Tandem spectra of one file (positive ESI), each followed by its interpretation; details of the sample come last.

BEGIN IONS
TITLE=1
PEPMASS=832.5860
123.120 9
146.978 5
184.073 100
201.166 5
207.996 6
268.006 5
282.007 6
283.999 23
651.528 14
651.607 6 C45H79O2+
END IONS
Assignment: Likely formula C48H82NO8P ([M+H]+, ion C48H83NO8P+). Elutes at 627 s.

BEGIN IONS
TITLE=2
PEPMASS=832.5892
132.091 6
146.983 10
184.073 100
185.071 6
207.989 7
267.996 12
275.214 6
284.003 14
297.242 7 C18H33O3+
774.512 7 C44H73NO8P+ loss of C4H10
END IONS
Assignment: Best ion formula, uncertain: C48H83NO8P+. Elutes at 631 s.

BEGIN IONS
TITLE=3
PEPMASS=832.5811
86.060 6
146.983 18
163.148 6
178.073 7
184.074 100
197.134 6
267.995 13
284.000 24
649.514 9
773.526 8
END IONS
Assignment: Small ions: 163.148 C12H19+, 86.060 C4H8NO+. Elutes at 637 s.

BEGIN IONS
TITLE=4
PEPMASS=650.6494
93.070 5 C7H9+
200.109 6
251.139 4
252.269 13 C17H34N+
264.267 100 C18H34N+
265.273 25
266.277 5
282.272 12
283.279 7
END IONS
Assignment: A weak lead: Cer 42:1;O2, C42H83NO3, [M+H]+. A better scan would help confirm this. Elutes at 639 s.

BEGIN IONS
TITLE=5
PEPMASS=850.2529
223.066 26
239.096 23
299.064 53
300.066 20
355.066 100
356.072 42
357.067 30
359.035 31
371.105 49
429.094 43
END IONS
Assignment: Reads as siloxane background ion. A better scan would help confirm this. Elutes at 643 s.

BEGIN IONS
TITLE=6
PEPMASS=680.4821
439.202 14 C26H32O4P+
495.268 84 C30H40O4P+
496.270 20
551.260 11
551.331 100 C34H48O4P+
552.332 32
607.396 70 C38H56O4P+ loss of C4H11N
608.401 33
663.459 25 C42H64O4P+ loss of NH3
664.457 27
END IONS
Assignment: [M+NH4]+ of C42H63O4P, probably Tris(2,4-di-tert-butylphenyl)phosphate, CC(C)(C)c1ccc(OP(=O)(Oc2ccc(C(C)(C)C)cc2C(C)(C)C)Oc2ccc(C(C)(C)C)cc2C(C)(C)C)c(C(C)(C)C)c1. Elutes at 706 s.
Ranked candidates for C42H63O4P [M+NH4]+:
Tris(2,4-di-tert-butylphenyl)phosphate, CC(C)(C)c1ccc(OP(=O)(Oc2ccc(C(C)(C)C)cc2C(C)(C)C)Oc2ccc(C(C)(C)C)cc2C(C)(C)C)c(C(C)(C)C)c1 79%
something else 21%

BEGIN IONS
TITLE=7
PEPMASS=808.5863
86.098 12
146.982 48
184.075 100
264.268 11 C18H34N+
623.510 10
625.529 16 C38H74O4P+
626.528 8
749.495 7
806.650 27
808.595 17 precursor
END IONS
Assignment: Best ion formula, uncertain: C46H83NO8P+. Elutes at 715 s.

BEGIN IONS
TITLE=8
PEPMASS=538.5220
97.103 3
142.937 5
252.266 19
264.267 100 C18H34N+
265.272 20
282.275 12
END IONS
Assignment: Probably Cer 34:1;O2, C34H67NO3, as [M+H]+. A better scan would help confirm this. Elutes at 722 s.

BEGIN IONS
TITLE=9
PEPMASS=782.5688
146.982 98 C2H5NaO4P+
184.074 100
467.251 9 C23H41NaO6P+
577.519 15
597.476 11
599.520 24
723.509 41
724.500 11
725.496 13
782.576 22 precursor
END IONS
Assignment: Best ion formula, uncertain: C42H82NNaO8P+. Elutes at 735 s.

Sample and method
Organism or sample type: Mus musculus
Mass spectrometer: maXis
Study design: Blood samples from antibiotic-treated mice were profiled by mass spectrometry.
Method: maXis qTOF
Material: blood
Project: Antibiotic Mice blood 2.11.19
